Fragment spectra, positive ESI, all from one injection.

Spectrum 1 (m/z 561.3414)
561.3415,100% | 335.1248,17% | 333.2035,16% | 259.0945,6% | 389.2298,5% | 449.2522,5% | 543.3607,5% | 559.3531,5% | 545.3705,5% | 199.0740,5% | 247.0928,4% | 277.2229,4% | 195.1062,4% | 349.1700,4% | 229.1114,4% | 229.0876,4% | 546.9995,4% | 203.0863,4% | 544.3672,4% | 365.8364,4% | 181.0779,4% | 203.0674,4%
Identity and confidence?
Tentative composition C30H50NaO8+. A better scan would help confirm this. Eluted at 7.5 min.

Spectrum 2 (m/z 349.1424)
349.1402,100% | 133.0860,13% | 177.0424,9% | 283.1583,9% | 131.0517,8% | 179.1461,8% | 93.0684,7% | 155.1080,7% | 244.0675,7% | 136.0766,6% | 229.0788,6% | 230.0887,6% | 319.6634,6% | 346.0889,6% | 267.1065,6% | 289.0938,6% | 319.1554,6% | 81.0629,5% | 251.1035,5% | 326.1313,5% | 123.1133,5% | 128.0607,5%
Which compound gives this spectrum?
Tentative composition C20H22NaO4+. A better scan would help confirm this. Eluted at 7.5 min.

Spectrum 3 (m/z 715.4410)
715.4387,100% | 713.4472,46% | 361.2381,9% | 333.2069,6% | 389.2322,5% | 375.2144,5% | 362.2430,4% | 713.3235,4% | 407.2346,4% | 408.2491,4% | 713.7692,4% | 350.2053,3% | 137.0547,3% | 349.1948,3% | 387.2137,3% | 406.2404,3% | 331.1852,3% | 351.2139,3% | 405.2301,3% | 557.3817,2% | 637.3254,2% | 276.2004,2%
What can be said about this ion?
Tentative composition C39H64NaO10+. Eluted at 7.5 min.

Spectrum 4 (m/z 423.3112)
423.3109,100% (C25H43O5+ precursor) | 179.1438,18% (C12H19O+) | 331.2621,12% (C22H35O2+ (C3H8O3 lost)) | 421.2311,11% | 123.0797,4% (C8H11O+) | 332.2663,4% | 349.2788,3% | 303.2686,2% (C21H35O+ (C4H8O4 lost)) | 367.2518,2% | 161.1340,2% | 135.0834,2% | 121.1025,2% | 151.1115,1% (C10H15O+) | 180.1503,1% | 275.2004,1% (C18H27O2+ (C7H16O3 lost)) | 276.2025,1% | 349.1700,1% | 81.0687,1% | 123.1162,1% (C9H15+) | 399.7066,1% | 421.3308,1% | 392.1010,1%
What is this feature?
Tentative composition C25H43O5+. Estimated probability 0.83. Eluted at 7.5 min.

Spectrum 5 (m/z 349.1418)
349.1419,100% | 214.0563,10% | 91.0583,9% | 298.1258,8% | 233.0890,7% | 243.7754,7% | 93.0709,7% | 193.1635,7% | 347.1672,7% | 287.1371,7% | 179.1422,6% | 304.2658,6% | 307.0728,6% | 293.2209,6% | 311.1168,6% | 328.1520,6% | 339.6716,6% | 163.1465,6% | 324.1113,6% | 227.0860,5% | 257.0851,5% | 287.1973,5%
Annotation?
Tentative composition C20H22NaO4+. A better scan would help confirm this. Eluted at 7.5 min.

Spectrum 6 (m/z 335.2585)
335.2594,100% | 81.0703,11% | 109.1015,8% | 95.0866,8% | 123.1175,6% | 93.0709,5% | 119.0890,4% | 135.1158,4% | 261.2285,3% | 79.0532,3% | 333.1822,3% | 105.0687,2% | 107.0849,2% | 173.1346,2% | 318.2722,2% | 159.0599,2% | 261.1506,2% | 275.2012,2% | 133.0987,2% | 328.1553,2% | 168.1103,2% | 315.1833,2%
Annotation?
The ion is C21H35O3+. May be an in-source fragment. Eluted at 7.5 min.

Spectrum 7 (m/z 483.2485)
483.2486,100% (C23H41NaO7P+ precursor) | 148.9969,32% (C2H7NaO4P+) | 335.2571,10% | 259.1006,6% | 93.0699,4% (C7H9+) | 95.0865,3% (C7H11+) | 81.0694,3% (C6H9+) | 121.1016,2% (C9H13+) | 261.2200,2% (C16H30NaO+) | 109.1034,2% | 147.1209,2% | 91.0549,2% (C7H7+) | 357.2405,2% | 336.2608,2% | 123.1208,2% | 207.1419,2% | 481.2333,2% | 237.1064,2% | 417.0471,1% | 441.1148,1% | 309.0953,1% | 267.0329,1%
What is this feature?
C23H41NaO7P+; most likely C23H41O7P as [M+Na]+. No structure assigned. This ion alone may not settle the call. Estimated probability 0.89. Eluted at 7.5 min.

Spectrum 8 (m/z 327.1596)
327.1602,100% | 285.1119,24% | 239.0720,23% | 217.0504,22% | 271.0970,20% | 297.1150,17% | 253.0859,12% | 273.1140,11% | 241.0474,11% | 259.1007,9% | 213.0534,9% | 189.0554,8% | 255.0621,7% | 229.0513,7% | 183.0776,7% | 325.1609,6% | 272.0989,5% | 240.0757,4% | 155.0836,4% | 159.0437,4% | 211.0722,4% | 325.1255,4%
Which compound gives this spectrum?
The ion is C20H23O4+. A better scan would help confirm this. Eluted at 7.5 min.

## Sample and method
Species: Citrus sinensis
MS platform: maXis 4G
Preparation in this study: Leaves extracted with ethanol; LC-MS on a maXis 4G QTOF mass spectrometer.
Material: leaf
Method: maXis 4G LC-MS
Extract: ethanol
Title: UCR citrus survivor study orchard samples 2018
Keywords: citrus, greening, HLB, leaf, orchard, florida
